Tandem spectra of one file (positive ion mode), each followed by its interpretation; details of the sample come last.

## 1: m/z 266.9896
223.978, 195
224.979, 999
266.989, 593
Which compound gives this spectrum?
Likely inorganic or metal-containing ion. Elutes at 66.9 min.

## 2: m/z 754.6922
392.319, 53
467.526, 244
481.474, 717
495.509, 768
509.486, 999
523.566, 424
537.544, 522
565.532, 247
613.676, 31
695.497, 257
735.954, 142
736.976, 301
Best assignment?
Tentative composition C46H92NO6+. Elutes at 68.1 min.

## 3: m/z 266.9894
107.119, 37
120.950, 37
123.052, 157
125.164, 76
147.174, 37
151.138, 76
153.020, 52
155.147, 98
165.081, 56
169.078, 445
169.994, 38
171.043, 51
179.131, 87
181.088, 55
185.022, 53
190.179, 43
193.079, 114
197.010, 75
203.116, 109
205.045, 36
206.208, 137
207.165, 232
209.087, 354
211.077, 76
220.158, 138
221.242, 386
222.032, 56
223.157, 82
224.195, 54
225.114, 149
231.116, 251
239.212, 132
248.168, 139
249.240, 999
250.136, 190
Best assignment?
Likely inorganic or metal-containing ion. A better scan would help confirm this. Elutes at 68.3 min.

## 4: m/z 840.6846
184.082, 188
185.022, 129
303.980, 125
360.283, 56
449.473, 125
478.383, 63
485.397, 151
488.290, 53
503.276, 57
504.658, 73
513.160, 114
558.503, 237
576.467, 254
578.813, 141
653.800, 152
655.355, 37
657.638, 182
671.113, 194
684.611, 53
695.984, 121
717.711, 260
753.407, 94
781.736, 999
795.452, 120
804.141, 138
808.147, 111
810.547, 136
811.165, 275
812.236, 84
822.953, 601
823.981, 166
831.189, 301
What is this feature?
Fragment formulas: 717.711 C48H93O3+, 449.473 C31H61O+, 185.022 C4H10O6P+. Tentative composition C49H95NO7P+. Elutes at 66.4 min.

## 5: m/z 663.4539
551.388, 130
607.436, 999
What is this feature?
Composition C42H64O4P+; not identified further. A better scan would help confirm this. Some main peaks are unassigned, so the spectrum may be mixed. Elutes at 66.9 min.

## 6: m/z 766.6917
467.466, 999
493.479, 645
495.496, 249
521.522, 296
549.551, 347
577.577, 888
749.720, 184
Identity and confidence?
Composition C47H92NO6+; not identified further. A better scan would help confirm this. Elutes at 67.8 min.

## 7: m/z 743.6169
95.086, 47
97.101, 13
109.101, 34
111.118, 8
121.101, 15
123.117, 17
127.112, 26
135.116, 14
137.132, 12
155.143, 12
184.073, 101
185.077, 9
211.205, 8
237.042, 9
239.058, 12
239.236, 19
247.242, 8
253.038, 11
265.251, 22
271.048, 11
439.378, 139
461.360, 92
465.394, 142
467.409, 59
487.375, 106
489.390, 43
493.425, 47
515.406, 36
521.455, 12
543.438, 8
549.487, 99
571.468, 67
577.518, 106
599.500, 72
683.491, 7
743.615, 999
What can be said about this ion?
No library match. Tentative formulas, best first: C42H83N2O8+, score 0.14. Fragments with one fitting formula: 127.112 C8H15O+, 123.117 C9H15+, 121.101 C9H13+, 109.101 C8H13+, 95.086 C7H11+. Elutes at 66.7 min.

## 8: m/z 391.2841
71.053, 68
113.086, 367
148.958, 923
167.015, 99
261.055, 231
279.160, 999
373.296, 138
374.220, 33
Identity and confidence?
Ion C24H39O4+, likely [M+H]+ of C24H38O4; structure open. Some main peaks are unassigned, so the spectrum may be mixed. Elutes at 66.5 min.

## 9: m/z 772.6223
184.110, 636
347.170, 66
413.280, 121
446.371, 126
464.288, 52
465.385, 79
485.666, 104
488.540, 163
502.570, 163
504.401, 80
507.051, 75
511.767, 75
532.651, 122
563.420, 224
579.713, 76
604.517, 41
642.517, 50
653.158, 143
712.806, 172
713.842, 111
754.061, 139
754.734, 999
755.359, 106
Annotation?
Tentative composition C44H87NO7P+. A better scan would help confirm this. Elutes at 67.4 min.

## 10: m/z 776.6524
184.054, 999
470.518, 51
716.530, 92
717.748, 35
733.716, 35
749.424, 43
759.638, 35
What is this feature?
Tentative composition C44H91NO7P+. Some main peaks are unassigned, so the spectrum may be mixed. Elutes at 67.3 min.

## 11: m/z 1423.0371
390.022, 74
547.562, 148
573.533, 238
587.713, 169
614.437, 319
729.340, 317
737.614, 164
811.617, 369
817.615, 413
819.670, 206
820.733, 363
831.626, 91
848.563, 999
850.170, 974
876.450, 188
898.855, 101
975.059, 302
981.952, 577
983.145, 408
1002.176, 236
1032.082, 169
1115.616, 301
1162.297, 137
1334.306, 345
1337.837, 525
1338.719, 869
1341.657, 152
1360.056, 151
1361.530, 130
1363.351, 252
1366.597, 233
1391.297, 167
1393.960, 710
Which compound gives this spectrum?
Assigned ions: 1032.082 C73H139O+, 975.059 C66H136NO2+. Tentative composition C77H150NO17P2+. Elutes at 66.6 min.

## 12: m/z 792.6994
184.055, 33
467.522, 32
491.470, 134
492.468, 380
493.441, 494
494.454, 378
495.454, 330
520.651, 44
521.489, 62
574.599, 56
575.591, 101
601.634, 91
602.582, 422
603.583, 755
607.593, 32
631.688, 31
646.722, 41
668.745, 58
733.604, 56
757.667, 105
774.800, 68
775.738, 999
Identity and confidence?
Tentative composition C49H92NO6+. The selected precursor is its M+2 isotope peak. Elutes at 67.0 min.

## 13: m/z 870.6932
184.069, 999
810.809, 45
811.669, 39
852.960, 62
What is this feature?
Tentative composition C50H97NO8P+. Elutes at 66.9 min.

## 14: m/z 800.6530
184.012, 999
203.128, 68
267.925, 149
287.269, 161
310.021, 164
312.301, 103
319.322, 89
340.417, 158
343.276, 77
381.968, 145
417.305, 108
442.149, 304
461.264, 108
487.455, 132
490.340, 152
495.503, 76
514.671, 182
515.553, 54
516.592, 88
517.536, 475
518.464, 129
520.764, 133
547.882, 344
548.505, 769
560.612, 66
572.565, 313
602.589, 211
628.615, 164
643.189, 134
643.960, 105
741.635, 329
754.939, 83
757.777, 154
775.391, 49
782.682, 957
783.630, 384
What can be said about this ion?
Tentative composition C46H91NO7P+. A better scan would help confirm this. Elutes at 68.1 min.

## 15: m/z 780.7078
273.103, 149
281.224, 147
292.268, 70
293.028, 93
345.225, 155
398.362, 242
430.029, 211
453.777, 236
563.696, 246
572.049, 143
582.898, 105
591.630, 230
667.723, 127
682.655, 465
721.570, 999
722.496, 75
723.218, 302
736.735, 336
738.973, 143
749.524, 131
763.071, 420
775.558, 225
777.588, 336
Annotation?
Tentative composition C48H94NO6+. A better scan would help confirm this. Elutes at 68.3 min.

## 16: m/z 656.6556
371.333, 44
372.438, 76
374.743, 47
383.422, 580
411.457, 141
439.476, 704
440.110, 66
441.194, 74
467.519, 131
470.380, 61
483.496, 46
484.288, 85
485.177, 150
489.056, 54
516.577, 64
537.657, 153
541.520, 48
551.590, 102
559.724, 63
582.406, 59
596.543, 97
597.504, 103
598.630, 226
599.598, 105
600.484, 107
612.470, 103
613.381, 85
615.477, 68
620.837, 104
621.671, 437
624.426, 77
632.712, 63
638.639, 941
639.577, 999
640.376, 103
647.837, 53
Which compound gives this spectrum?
Fragments: 599.598 C38H79O4+, 467.519 C32H67O+, 411.457 C28H59O+. Tentative composition C41H86NO4+. Elutes at 67.7 min.

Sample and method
Species: Homo sapiens
Instrument: LTQ Orbitrap Velos
Material: cultured lung cells, lipid extract
Strain: Calu-3
Treatment: mock infection
Extract: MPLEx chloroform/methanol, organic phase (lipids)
Time: 12 h
Method: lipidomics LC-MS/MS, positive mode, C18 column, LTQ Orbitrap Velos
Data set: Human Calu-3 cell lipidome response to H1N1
Keywords: omics, lipidomics, H7N9
MassIVE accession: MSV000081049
